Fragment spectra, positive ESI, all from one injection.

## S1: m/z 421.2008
235.133=1000 (C14H19O3+), 187.075=392 (C12H11O2+)
139.039=258 (C7H7O3+), 421.201=106 (precursor)
236.136=96, 83.049=60 (C5H7O+)
159.081=58 (C11H11O+), 203.107=47 (C13H15O2+)
175.112=41 (C12H15O+), 159.117=41 (C12H15+)
Tentative composition C26H29O5+. This ion alone may not settle the call. Retention 342 s.

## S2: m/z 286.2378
268.264=1000, 251.201=385 (C16H27O2+ loss of H2O + NH3)
113.060=346 (C6H9O2+), 81.070=193 (C6H9+)
215.180=185 (C16H23+ loss of H9NO3), 107.086=178 (C8H11+)
233.190=174 (C16H25O+ loss of 2 H2O + NH3), 95.086=170 (C7H11+)
93.070=163 (C7H9+), 191.180=161 (C14H23+ loss of C2H9NO3)
149.096=154 (C10H13O+), 67.054=141 (C5H7+)
167.107=135, 135.080=126 (C9H11O+)
109.101=114 (C8H13+), 121.101=111 (C9H13+)
153.091=106 (C9H13O2+), 100.076=106 (C5H10NO+)
Ion C16H32NO3+, likely [M+H]+ of C16H31NO3; structure open. Likely class: Carboxylic acids and derivatives. A better scan would help confirm this. Retention 342 s.

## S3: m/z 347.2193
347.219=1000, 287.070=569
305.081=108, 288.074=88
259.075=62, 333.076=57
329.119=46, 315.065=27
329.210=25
The ion is C19H32NaO4+. This ion alone may not settle the call. Retention 343 s.

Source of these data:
Sample origin: Alternaria
Mass spectrometer: Q Exactive
Method: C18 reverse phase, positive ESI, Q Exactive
Extract: ethyl acetate
Time: 3 weeks
Material: fungal culture extract
Study: Chemical and Genetic Fungal Diversity
Repository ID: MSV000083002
